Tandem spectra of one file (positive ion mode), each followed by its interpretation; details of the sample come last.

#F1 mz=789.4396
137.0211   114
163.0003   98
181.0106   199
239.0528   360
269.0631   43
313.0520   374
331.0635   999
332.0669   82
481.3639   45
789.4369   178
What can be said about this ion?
Likely formula C41H66O13 ([M+Na]+, ion C41H66NaO13+). Estimated probability 0.79. It comes off at 271 s.
Annotated peaks: 137.0211 C5H6NaO3+ | 163.0003 C6H4NaO4+ | 181.0106 C6H6NaO5+ | 239.0528 C9H12NaO6+ | 269.0631 C10H14NaO7+ | 313.0520 C11H14NaO9+ | 331.0635 C11H16NaO10+ | 481.3639 C30H50NaO3+ | 789.4369 C41H66NaO13+ (precursor)

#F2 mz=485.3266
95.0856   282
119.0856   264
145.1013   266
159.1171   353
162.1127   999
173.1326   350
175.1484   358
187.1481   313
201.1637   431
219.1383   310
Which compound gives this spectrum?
Likely formula C30H44O5 ([M+H]+, ion C30H45O5+). Likely class: Prenol lipids. Estimated probability 0.85. It comes off at 271 s.
Annotated peaks: 95.0856 C7H11+ | 119.0856 C9H11+ | 145.1013 C11H13+ | 159.1171 C12H15+ | 173.1326 C13H17+ | 175.1484 C13H19+ | 187.1481 C14H19+ | 201.1637 C15H21+ | 219.1383 C14H19O2+

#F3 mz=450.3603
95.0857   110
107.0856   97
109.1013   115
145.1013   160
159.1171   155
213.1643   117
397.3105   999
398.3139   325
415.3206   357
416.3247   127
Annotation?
Likely formula C27H44O4 ([M+NH4]+, ion C27H48NO4+). Likely class: Steroids and steroid derivatives. Estimated probability 0.90. It comes off at 264 s.
Annotated peaks: 95.0857 C7H11+ | 107.0856 C8H11+ | 109.1013 C8H13+ | 145.1013 C11H13+ | 159.1171 C12H15+ | 213.1643 C16H21+ | 397.3105 C27H41O2+ | 415.3206 C27H43O3+
Candidates for C27H44O4 [M+NH4]+, with the chance of each: 3beta,7alpha-Dihydroxy-5-cholestenoate, CC(CCCC(C)C1CCC2C3C(O)C=C4CC(O)CCC4(C)C3CCC12C)C(=O)O: 0.17 | CC(CCCC(C)C1CCC2C3=CCC4CC(O)CCC4(C)C3CC(O)C21C)C(=O)O (in silico): 0.03 | other: 0.80

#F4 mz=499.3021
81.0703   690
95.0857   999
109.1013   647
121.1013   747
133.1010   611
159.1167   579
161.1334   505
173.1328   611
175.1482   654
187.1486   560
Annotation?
Best ion formula, uncertain: C28H44NaO6+. This ion alone may not settle the call. Estimated probability 0.79. It comes off at 264 s.
Annotated peaks: 81.0703 C6H9+ | 95.0857 C7H11+ | 109.1013 C8H13+ | 121.1013 C9H13+ | 133.1010 C10H13+ | 159.1167 C12H15+ | 161.1334 C12H17+ | 173.1328 C13H17+ | 175.1482 C13H19+ | 187.1486 C14H19+

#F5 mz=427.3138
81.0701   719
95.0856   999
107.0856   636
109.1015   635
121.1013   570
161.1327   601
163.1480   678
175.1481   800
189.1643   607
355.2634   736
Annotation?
Fragments with one fitting formula: 163.1480 C12H19+, 161.1327 C12H17+, 121.1013 C9H13+, 109.1015 C8H13+, 107.0856 C8H11+, 95.0856 C7H11+, 81.0701 C6H9+. No confident formula. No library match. It comes off at 265 s.

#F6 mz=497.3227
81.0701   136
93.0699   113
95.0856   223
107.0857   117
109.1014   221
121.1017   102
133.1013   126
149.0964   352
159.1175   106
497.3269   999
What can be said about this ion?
Likely formula C29H46O5 ([M+Na]+, ion C29H46NaO5+). Estimated probability 0.76. It comes off at 269 s.
Annotated peaks: 81.0701 C6H9+ | 93.0699 C7H9+ | 95.0856 C7H11+ | 107.0857 C8H11+ | 109.1014 C8H13+ | 121.1017 C9H13+ | 133.1013 C10H13+ | 149.0964 C10H13O+ | 159.1175 C12H15+ | 497.3269 C29H46NaO5+ (precursor)

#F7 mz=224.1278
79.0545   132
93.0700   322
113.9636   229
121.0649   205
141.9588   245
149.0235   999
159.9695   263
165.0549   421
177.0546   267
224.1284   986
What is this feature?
Best ion formula, uncertain: C12H18NO3+. A better scan would help confirm this. Some main peaks are unassigned, so the spectrum may be mixed. It comes off at 262 s.

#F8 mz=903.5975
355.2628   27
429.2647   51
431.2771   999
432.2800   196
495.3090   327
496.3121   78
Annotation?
Best ion formula, uncertain: C50H83N2O12+. This ion alone may not settle the call. Estimated probability 0.61. It comes off at 258 s.
Annotated peaks: 429.2647 C26H37O5+ | 431.2771 C21H39N2O7+

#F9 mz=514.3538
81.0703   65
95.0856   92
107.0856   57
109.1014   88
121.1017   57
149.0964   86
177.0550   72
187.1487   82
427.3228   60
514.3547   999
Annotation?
Best ion formula, uncertain: C28H52NO5S+. A better scan would help confirm this. Estimated probability 0.76. It comes off at 275 s.
Annotated peaks: 81.0703 C6H9+ | 95.0856 C7H11+ | 107.0856 C8H11+ | 109.1014 C8H13+ | 121.1017 C9H13+ | 149.0964 C10H13O+ | 177.0550 C10H9O3+ | 187.1487 C14H19+ | 514.3547 C28H52NO5S+ (precursor)

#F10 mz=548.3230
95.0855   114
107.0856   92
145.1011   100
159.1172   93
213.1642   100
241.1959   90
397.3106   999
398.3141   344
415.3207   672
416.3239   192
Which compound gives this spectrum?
Likely formula C27H46O8S ([M+NH4]+, ion C27H50NO8S+). It comes off at 264 s.

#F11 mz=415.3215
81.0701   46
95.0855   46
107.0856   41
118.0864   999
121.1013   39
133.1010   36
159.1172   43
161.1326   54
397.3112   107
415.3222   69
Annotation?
The ion is C27H43O3+. A better scan would help confirm this. Some main peaks are unassigned, so the spectrum may be mixed. It comes off at 270 s.

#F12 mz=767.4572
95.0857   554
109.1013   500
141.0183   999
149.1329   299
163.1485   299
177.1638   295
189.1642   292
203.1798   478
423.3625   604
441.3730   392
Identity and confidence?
[M+H]+ of C41H66O13; probably Soyasaponin IV, CC1(C)CC(O)C2(C)CCC3(C)C(=CCC4C5(C)CCC(OC6OC(C(=O)O)C(O)C(O)C6OC6OCC(O)C(O)C6O)C(C)(CO)C5CCC43C)C2C1 or a near isomer. Likely class: Prenol lipids. Estimated probability 0.89. It comes off at 269 s.
Annotated peaks: 95.0857 C7H11+ | 109.1013 C8H13+ | 141.0183 C6H5O4+ | 149.1329 C11H17+ | 163.1485 C12H19+ | 177.1638 C13H21+ | 189.1642 C14H21+ | 203.1798 C15H23+ | 423.3625 C30H47O+ | 441.3730 C30H49O2+
Candidates for C41H66O13 [M+H]+, with the chance of each: Soyasaponin IV, CC1(C)CC(O)C2(C)CCC3(C)C(=CCC4C5(C)CCC(OC6OC(C(=O)O)C(O)C(O)C6OC6OCC(O)C(O)C6O)C(C)(CO)C5CCC43C)C2C1: 0.18 | other: 0.82

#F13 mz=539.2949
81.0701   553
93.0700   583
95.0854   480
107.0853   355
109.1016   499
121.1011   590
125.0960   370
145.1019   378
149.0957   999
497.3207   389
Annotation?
Fragments with one fitting formula: 145.1019 C11H13+, 121.1011 C9H13+, 109.1016 C8H13+, 107.0853 C8H11+, 95.0854 C7H11+, 93.0700 C7H9+, 81.0701 C6H9+. No confident formula. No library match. It comes off at 264 s.

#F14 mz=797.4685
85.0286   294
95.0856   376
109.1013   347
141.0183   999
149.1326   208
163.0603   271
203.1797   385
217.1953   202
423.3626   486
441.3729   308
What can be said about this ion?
[M+H]+ of C42H68O14; a weak lead is Soyasaponin III, CC1(C)CC(O)C2(C)CCC3(C)C(=CCC4C5(C)CCC(OC6OC(C(=O)O)C(O)C(O)C6OC6OC(CO)C(O)C(O)C6O)C(C)(CO)C5CCC43C)C2C1 or something close to it. Estimated probability 0.52. It comes off at 268 s.
Annotated peaks: 85.0286 C4H5O2+ | 95.0856 C7H11+ | 109.1013 C8H13+ | 141.0183 C6H5O4+ | 149.1326 C11H17+ | 163.0603 C6H11O5+ | 203.1797 C15H23+ | 217.1953 C16H25+ | 423.3626 C30H47O+ | 441.3729 C30H49O2+
Candidates for C42H68O14 [M+H]+, with the chance of each: Soyasaponin III, CC1(C)CC(O)C2(C)CCC3(C)C(=CCC4C5(C)CCC(OC6OC(C(=O)O)C(O)C(O)C6OC6OC(CO)C(O)C(O)C6O)C(C)(CO)C5CCC43C)C2C1: 0.29 | other: 0.71

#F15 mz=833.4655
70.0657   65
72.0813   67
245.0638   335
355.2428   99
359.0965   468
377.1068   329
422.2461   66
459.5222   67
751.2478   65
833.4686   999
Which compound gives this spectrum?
Fragments with one fitting formula: 72.0813 C4H10N+, 70.0657 C4H8N+. No confident formula. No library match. It comes off at 266 s.

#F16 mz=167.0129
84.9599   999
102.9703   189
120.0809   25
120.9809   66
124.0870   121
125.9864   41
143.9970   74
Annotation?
Probably not a sample metabolite as such: calcium adduct ion, CaC5H7N2O2+. Estimated probability 0.86. It comes off at 262 s.

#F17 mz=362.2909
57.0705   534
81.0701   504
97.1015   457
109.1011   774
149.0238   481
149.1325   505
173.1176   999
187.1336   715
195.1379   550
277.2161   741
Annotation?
Likely formula C19H36O5 ([M+NH4]+, ion C19H40NO5+). Estimated probability 0.97. It comes off at 270 s.
Annotated peaks: 57.0705 C4H9+ | 81.0701 C6H9+ | 97.1015 C7H13+ | 109.1011 C8H13+ | 149.1325 C11H17+ | 173.1176 C9H17O3+ | 187.1336 C10H19O3+ | 195.1379 C12H19O2+ | 277.2161 C18H29O2+

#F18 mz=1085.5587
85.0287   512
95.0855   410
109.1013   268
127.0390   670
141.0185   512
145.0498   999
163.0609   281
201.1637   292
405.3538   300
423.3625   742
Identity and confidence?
Likely formula C54H84O22 ([M+H]+, ion C54H85O22+). Estimated probability 0.72. It comes off at 274 s.
Annotated peaks: 85.0287 C4H5O2+ | 95.0855 C7H11+ | 109.1013 C8H13+ | 127.0390 C6H7O3+ | 141.0185 C6H5O4+ | 145.0498 C6H9O4+ | 163.0609 C6H11O5+ | 201.1637 C15H21+ | 405.3538 C30H45+ | 423.3625 C30H47O+
Candidates for C54H84O22 [M+H]+, with the chance of each: CC1=C(O)C(=O)CC(OC2CC(C)(C)CC3C4=CCC5C6(C)CCC(OC7OC(C(=O)O)C(O)C(O)C7OC7OC(CO)C(O)C(O)C7OC7OC(CO)C(O)C(O)C7O)C(C)(CO)C6CCC5(C)C4(C)CCC23C)O1: 0.23 | CC1=C(O)C(=O)CC(OC23CCC(C)(C)CC2C2=CCC4C5(C)CCC(OC6OC(C(=O)O)C(O)C(O)C6OC6OC(CO)C(O)C(O)C6OC6OC(CO)C(O)C(O)C6O)C(C)(CO)C5CCC4(C)C2(C)CC3C)O1: 0.03 | other: 0.74

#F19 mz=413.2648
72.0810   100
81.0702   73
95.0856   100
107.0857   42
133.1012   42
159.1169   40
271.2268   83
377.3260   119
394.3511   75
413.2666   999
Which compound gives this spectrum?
Fragments with one fitting formula: 159.1169 C12H15+, 133.1012 C10H13+, 107.0857 C8H11+, 95.0856 C7H11+, 81.0702 C6H9+, 72.0810 C4H10N+. No confident formula. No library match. It comes off at 270 s.

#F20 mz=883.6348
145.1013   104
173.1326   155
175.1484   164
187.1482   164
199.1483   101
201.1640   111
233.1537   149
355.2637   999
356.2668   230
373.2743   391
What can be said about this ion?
Fragments with one fitting formula: 173.1326 C13H17+, 145.1013 C11H13+. No confident formula. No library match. It comes off at 259 s.

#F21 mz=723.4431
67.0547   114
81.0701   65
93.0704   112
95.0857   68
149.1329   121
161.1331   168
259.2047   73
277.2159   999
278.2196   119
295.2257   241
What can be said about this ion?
Fragments with one fitting formula: 161.1331 C12H17+, 149.1329 C11H17+, 95.0857 C7H11+, 93.0704 C7H9+, 81.0701 C6H9+, 67.0547 C5H7+. Ranked ion formulas (unconfirmed): C38H63N2O11+, score 0.10. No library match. It comes off at 273 s.

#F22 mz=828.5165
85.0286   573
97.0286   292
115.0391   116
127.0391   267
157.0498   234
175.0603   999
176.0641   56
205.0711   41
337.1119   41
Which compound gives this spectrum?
Likely formula C43H70O14 ([M+NH4]+, ion C43H74NO14+). Estimated probability 0.88. It comes off at 263 s.
Annotated peaks: 85.0286 C4H5O2+ | 97.0286 C5H5O2+ | 115.0391 C5H7O3+ | 127.0391 C6H7O3+ | 157.0498 C7H9O4+ | 175.0603 C7H11O5+ | 205.0711 C8H13O6+ | 337.1119 C13H21O10+

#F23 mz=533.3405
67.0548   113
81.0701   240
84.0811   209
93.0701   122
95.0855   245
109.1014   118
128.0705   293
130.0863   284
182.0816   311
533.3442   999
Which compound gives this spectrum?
Fragments with one fitting formula: 109.1014 C8H13+, 95.0855 C7H11+, 93.0701 C7H9+, 84.0811 C5H10N+, 81.0701 C6H9+, 67.0548 C5H7+. Ranked ion formulas (unconfirmed): C30H49N2O4S+, score 0.32. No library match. It comes off at 269 s.

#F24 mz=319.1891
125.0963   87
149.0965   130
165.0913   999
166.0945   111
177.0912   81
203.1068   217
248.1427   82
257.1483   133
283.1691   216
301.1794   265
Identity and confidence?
Likely formula C19H26O4 ([M+H]+, ion C19H27O4+). Estimated probability 0.83. It comes off at 261 s.
Annotated peaks: 125.0963 C8H13O+ | 149.0965 C10H13O+ | 165.0913 C10H13O2+ | 177.0912 C11H13O2+ | 203.1068 C13H15O2+ | 283.1691 C19H23O2+ | 301.1794 C19H25O3+
Candidates for C19H26O4 [M+H]+, with the chance of each: Cc1c(C)c2c(c(C)c1O)C=CC(C)(CCCC(C)C(=O)O)O2 (in silico): 0.12 | other: 0.88

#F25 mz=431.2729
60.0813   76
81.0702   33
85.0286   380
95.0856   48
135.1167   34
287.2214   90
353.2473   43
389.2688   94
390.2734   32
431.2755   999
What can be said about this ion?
Fragments with one fitting formula: 135.1167 C10H15+, 95.0856 C7H11+, 85.0286 C4H5O2+, 81.0702 C6H9+, 60.0813 C3H10N+. Ranked ion formulas (unconfirmed): C25H39N2O2S+, score 0.13. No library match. It comes off at 257 s.

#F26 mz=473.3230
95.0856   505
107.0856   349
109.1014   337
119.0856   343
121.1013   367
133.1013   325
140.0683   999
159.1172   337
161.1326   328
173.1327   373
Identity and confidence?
Best ion formula, uncertain: C29H45O5+. Estimated probability 0.78. It comes off at 267 s.
Annotated peaks: 95.0856 C7H11+ | 107.0856 C8H11+ | 109.1014 C8H13+ | 119.0856 C9H11+ | 121.1013 C9H13+ | 133.1013 C10H13+ | 159.1172 C12H15+ | 161.1326 C12H17+ | 173.1327 C13H17+

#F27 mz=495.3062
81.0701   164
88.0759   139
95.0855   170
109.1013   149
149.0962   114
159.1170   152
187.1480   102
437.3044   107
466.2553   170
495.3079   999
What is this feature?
Fragments with one fitting formula: 159.1170 C12H15+, 109.1013 C8H13+, 95.0855 C7H11+, 88.0759 C4H10NO+, 81.0701 C6H9+. No confident formula. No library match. It comes off at 257 s.

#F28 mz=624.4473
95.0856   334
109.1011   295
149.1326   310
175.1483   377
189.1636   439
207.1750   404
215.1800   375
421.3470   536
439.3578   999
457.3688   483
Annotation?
Likely formula C35H58O8 ([M+NH4]+, ion C35H62NO8+). Likely class: Prenol lipids. Estimated probability 0.99. It comes off at 272 s.
Annotated peaks: 95.0856 C7H11+ | 109.1011 C8H13+ | 149.1326 C11H17+ | 175.1483 C13H19+ | 189.1636 C14H21+ | 207.1750 C14H23O+ | 215.1800 C16H23+ | 457.3688 C30H49O3+
Candidates for C35H58O8 [M+NH4]+, with the chance of each: CC1(C)CC2C3=CCC4C5(C)CCC(O)C(C)(CO)C5CCC4(C)C3(C)CCC2(C)C(OC2OCC(O)C(O)C2O)C1O: 0.13 | CC1(C)CC2C3=CCC4C5(C)CCC(O)C(C)(CO)C5CCC4(C)C3(C)CCC2(C)C(O)C1OC1OCC(O)C(O)C1O: 0.05 | other: 0.82

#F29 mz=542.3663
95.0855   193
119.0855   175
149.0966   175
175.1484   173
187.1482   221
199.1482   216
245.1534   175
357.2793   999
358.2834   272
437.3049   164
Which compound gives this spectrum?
Best ion formula, uncertain: C29H52NO8+. A better scan would help confirm this. Estimated probability 0.65. It comes off at 275 s.
Annotated peaks: 95.0855 C7H11+ | 119.0855 C9H11+ | 149.0966 C10H13O+ | 175.1484 C13H19+ | 187.1482 C14H19+ | 199.1482 C15H19+ | 245.1534 C16H21O2+

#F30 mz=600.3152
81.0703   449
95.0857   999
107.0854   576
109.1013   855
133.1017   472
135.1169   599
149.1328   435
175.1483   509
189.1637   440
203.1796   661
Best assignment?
Fragments with one fitting formula: 149.1328 C11H17+, 135.1169 C10H15+, 133.1017 C10H13+, 109.1013 C8H13+, 107.0854 C8H11+, 95.0857 C7H11+, 81.0703 C6H9+. Ranked ion formulas (unconfirmed): C33H46NO9+, score 0.15. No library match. It comes off at 265 s.

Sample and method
Species: Mus musculus
Acquired on: Q Exactive
Strain: C57BL/6N
Material: feces
Method: C18 UHPLC, Q Exactive, positive mode
Project: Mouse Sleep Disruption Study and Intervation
